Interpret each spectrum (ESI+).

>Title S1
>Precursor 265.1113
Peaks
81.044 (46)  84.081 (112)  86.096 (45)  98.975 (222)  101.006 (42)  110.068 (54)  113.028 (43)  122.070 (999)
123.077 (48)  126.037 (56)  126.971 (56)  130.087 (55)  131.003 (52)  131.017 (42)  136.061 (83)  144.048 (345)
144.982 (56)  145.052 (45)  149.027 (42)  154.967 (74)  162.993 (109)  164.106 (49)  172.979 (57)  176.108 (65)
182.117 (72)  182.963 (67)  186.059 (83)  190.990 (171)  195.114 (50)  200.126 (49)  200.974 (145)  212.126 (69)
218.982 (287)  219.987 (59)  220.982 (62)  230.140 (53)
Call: Ion formula probably C12H17N4OS+. Observed at 0.3 min.
Assigned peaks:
  m/z 176.108 C11H14NO+
  m/z 164.106 C10H14NO+
  m/z 144.048 C6H10NOS+
  m/z 126.037 C6H8NS+
  m/z 122.070 C6H8N3+
  m/z 101.006 C4H5OS+
  m/z 86.096 C5H12N+
  m/z 84.081 C5H10N+
  m/z 81.044 C4H5N2+

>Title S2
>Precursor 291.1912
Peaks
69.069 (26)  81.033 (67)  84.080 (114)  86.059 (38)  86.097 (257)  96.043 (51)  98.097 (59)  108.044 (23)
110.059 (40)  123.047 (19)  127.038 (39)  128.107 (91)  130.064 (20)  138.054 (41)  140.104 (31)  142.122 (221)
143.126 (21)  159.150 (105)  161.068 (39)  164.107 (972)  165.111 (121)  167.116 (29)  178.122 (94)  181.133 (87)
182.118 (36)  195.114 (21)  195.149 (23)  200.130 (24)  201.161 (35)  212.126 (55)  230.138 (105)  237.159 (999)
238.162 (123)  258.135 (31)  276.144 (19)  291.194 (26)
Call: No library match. Tentative formulas, best first: C13H27N2O5+, score 0.39. Mass differences fit 3 H2O to 237.159, C5H8O4 to 159.150. Low-mass fragments fit 98.097 C6H12N+, 86.097 C5H12N+, 84.080 C5H10N+. Commonly read as 86.097 (leucine or isoleucine immonium), though other structures fit. Observed at 0.5 min.

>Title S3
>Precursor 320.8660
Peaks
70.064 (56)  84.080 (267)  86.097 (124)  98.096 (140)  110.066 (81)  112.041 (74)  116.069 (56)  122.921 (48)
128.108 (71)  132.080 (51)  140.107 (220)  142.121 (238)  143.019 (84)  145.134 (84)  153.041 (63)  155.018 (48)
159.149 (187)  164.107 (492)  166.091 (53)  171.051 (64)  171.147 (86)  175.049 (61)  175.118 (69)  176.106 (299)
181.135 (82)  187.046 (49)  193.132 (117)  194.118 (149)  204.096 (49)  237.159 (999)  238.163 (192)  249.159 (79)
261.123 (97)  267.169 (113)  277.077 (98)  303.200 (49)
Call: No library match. Formula: undetermined. Low-mass fragments fit 116.069 C5H10NO2+, 112.041 C5H6NO2+, 98.096 C6H12N+, 86.097 C5H12N+, 84.080 C5H10N+, 70.064 C4H8N+. Commonly read as 84.080 (lysine or pipecolate immonium), though other structures fit. Observed at 0.3 min.

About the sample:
Sample origin: Homo sapiens
Acquired on: maXis
Extract: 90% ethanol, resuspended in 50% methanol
Material: feces (swab extract)
Method: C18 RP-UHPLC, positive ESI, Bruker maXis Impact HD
Title: feeding study
